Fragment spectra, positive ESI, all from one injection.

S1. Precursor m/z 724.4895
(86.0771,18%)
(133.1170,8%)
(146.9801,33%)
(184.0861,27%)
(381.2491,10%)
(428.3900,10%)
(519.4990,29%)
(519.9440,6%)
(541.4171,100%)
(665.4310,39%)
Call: Likely formula C38H72NO8P ([M+Na]+, ion C38H72NNaO8P+). Class: Glycerophospholipids. (p = 0.74). Eluted at 21.0 min.
Assigned peaks: 381.2491 = C21H35NO5+•

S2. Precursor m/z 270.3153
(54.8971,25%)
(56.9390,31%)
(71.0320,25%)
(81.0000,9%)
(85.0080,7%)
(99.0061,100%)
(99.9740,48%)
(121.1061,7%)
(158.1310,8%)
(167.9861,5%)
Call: Best ion formula, uncertain: C18H40N+. Some main peaks are unassigned, so the spectrum may be mixed. Eluted at 21.0 min.

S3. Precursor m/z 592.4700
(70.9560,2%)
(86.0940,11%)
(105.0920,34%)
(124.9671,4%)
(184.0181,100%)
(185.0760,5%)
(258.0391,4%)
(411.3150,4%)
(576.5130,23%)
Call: The ion is C32H67NO6P+. A better scan would help confirm this. Some main peaks are unassigned, so the spectrum may be mixed. Eluted at 21.0 min.

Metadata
Sample origin: Homo sapiens
Instrument: Orbitrap Eclipse
Method: MS/MS in quadrupole linear ion trap
Material: plasma (NIST SRM 1950 reference material)
Dataset: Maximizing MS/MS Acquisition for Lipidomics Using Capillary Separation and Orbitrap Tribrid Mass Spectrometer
Keywords: lipidomics, nanoLC, tribrid instrument
Repository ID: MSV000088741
